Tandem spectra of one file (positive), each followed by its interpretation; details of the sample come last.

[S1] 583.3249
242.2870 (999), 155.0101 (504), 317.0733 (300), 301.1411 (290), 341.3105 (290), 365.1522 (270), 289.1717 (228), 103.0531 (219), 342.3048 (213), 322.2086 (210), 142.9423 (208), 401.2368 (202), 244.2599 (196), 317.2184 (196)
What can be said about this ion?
Best ion formula, uncertain: C27H52O11P+. Another ion of the same compound would help confirm this. Retention time: 7.3 min.

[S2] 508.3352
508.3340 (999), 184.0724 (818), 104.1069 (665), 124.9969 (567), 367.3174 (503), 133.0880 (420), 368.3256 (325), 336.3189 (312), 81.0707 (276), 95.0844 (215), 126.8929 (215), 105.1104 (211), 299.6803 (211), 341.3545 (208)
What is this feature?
Losses from the precursor: C2H8NO4P to 367.3174. Small ions: 104.1069 C5H14NO+, 81.0707 C6H9+. Possible markers: 104.1069 (choline). No confident formula. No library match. Retention time: 7.5 min.

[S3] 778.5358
184.0741 (999), 595.4636 (204), 723.4943 (159, C41H72O8P+ loss of C3H5N), 262.0516 (158), 599.4951 (151), 146.9820 (135), 423.3484 (118), 719.4609 (107, C41H68O8P+ loss of C3H9N), 185.0759 (106), 204.0861 (96, C8H14NO5+), 573.4909 (93), 124.9997 (92, C2H6O4P+), 778.5332 (84, C44H77NO8P+ (precursor)), 494.5748 (77)
Identity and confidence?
Probably PC 36:6, C44H76NO8P, as [M+H]+. Estimated probability 0.81. Retention time: 9.1 min.

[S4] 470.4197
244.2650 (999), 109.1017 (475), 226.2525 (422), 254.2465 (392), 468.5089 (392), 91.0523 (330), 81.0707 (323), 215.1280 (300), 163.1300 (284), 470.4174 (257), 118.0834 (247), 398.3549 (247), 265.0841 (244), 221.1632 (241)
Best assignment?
Best ion formula, uncertain: C28H56NO4+. Retention time: 9.5 min.

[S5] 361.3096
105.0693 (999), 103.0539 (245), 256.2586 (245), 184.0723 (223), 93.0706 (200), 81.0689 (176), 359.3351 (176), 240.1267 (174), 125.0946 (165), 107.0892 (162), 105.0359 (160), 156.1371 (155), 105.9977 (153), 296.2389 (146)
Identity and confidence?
Best ion formula, uncertain: C24H41O2+. Much of the strong signal is not assigned to this ion. Retention time: 9.6 min.

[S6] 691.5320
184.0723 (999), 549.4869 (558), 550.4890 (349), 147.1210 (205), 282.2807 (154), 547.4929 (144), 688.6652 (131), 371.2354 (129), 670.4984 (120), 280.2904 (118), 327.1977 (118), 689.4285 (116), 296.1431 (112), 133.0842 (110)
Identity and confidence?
No confident formula. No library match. Retention time: 9.6 min.

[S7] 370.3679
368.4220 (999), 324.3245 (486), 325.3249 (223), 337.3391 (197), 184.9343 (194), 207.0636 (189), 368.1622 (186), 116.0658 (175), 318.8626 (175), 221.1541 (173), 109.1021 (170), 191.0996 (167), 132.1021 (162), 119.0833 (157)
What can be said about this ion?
Best ion formula, uncertain: C23H48NO2+. Much of the strong signal is not assigned to this ion. Retention time: 10.5 min.

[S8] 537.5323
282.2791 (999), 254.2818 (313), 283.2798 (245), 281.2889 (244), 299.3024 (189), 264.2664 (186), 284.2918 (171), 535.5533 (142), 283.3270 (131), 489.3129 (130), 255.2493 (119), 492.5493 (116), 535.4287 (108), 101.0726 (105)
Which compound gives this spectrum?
Best ion formula, uncertain: C34H69N2O2+. The call may need more than this one scan. Retention time: 10.9 min.

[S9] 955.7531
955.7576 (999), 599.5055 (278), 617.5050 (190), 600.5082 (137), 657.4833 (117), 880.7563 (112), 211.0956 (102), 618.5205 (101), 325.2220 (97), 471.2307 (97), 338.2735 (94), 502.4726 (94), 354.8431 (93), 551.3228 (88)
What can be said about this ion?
Best ion formula, uncertain: C57H104NaO9+. Another ion of the same compound would help confirm this. Retention time: 12.1 min.

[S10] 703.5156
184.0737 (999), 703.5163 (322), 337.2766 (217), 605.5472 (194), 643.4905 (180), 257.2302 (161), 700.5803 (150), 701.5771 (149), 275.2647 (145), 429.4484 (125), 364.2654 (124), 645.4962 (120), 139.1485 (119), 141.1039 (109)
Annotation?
Losses from the precursor: C2H4O2 to 643.4905. Small ions: 139.1485 C10H19+. No confident formula. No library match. Retention time: 12.1 min.

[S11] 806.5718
184.0737 (999), 804.6681 (90), 185.0771 (87), 186.0745 (81), 747.5098 (60), 784.5823 (57), 804.5778 (57), 65.9060 (53), 133.1004 (53, C10H13+), 420.3178 (53), 689.6478 (53), 802.5914 (53), 111.1152 (46), 177.0594 (46)
What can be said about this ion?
Probably PC 38:6, C46H80NO8P, as [M+H]+. Estimated probability 0.77. Retention time: 12.2 min.

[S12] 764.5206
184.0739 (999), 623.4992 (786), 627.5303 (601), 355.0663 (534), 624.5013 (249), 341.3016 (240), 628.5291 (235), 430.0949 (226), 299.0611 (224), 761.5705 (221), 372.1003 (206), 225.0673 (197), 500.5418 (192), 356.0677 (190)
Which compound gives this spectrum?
Best ion formula, uncertain: C43H75NO8P+. Retention time: 12.5 min.

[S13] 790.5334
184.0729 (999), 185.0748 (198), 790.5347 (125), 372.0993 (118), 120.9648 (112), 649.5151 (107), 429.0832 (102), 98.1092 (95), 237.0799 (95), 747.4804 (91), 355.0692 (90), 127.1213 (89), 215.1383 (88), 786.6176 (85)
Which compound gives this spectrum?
Best ion formula, uncertain: C45H77NO8P+. A better scan would help confirm this. Estimated probability 0.57. Retention time: 12.6 min.

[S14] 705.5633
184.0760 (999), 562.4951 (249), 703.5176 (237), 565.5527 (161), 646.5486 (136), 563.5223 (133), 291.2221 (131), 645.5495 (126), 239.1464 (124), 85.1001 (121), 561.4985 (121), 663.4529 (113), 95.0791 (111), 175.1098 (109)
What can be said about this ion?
Small ions: 85.1001 C6H13+. No confident formula. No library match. Retention time: 12.7 min.

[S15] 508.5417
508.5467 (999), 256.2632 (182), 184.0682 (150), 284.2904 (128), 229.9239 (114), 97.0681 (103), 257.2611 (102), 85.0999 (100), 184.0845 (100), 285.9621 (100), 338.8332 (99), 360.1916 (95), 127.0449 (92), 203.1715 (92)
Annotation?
Best ion formula, uncertain: C34H70NO+. A better scan would help confirm this. Retention time: 13.3 min.

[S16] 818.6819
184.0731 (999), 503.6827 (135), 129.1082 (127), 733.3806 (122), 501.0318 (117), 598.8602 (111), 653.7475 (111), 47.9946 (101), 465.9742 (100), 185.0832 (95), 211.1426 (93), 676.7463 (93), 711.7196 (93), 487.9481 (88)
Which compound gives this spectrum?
Best ion formula, uncertain: C46H94N2O7P+. The selected precursor is its M+1 isotope peak. Estimated probability 0.54. Retention time: 13.5 min.

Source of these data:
Species named by the depositors: Pseudomonas aeruginosa group
Acquired on: maXis
Sample metadata: material: sputum culture in artificial CF medium; setting: pH 5.5; health: cystic fibrosis
Title: WinCF pH Experiments
